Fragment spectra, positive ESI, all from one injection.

MsmsSpectrum(title=1, pepmass=233.1494, charge_state="1+", ce=40, mz=[56.050, 61.026, 74.060, 84.045, 86.096, 132.102, 136.062, 164.806, 187.144, 192.051, 195.226, 196.787, 208.884, 226.894, 233.150], abundance=[5, 6, 100, 6, 26, 18, 14, 6, 10, 9, 5, 6, 9, 10, 18], ion=["C3H6N+", "", "C3H8NO+", "C4H6NO+", "C5H12N+", "C6H14NO2+", "", "", "C9H19N2O2+", "", "", "", "", "", "precursor"])
Assignment: C10H21N2O4+; most likely C10H20N2O4 as [M+H]+. No structure assigned. Class: Carboxylic acids and derivatives. Estimated probability 0.95. Retention time: 191 s.
Candidates for C10H20N2O4 [M+H]+, with the chance of each: Threonylleucine, CC(C)CC(NC(=O)C(N)C(C)O)C(=O)O 0.30 | Thr-Ile, CCC(C)C(NC(=O)C(N)C(C)O)C(=O)O 0.10 | none of these 0.60

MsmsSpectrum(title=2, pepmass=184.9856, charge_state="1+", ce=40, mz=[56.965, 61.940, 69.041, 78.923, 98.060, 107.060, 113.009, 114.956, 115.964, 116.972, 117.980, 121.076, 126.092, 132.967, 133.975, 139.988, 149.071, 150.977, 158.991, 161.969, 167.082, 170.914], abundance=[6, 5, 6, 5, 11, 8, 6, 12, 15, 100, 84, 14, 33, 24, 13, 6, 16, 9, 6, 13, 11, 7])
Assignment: Likely inorganic or metal-containing ion. Estimated probability 0.65. Retention time: 190 s.

MsmsSpectrum(title=3, pepmass=194.1177, charge_state="1+", ce=40, mz=[58.065, 107.049, 135.044, 188.925, 194.118], abundance=[18, 18, 100, 8, 89], ion=["C3H8N+", "C7H7O+", "C8H7O2+", "", "precursor"])
Assignment: Tentatively (4-carboxyphenyl)methyl-trimethylazanium, C[N+](C)(C)Cc1ccc(C(=O)O)cc1 (C11H16NO2, [M]+). Estimated probability 0.57. Retention time: 190 s.
Candidates for C11H16NO2 [M]+, with the chance of each: (4-carboxyphenyl)methyl-trimethylazanium, C[N+](C)(C)Cc1ccc(C(=O)O)cc1 0.57 | (3-carboxyphenyl)methyl-trimethylazanium, C[N+](C)(C)Cc1cccc(C(=O)O)c1 0.06 | none of these 0.37

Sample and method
Source: Homo sapiens
Mass spectrometer: Thermo Q Exactive HF-X Orbitrap
Treatment: beta-glucan
Method: reversed phase C18, positive mode
Material: monocytes (cultured cells)
Run details: chromatography: Reversed phase; ACQUITY UPLC BEH C18 (100 x 2.1mm,1.7um); sample source: Cultured cells
Title: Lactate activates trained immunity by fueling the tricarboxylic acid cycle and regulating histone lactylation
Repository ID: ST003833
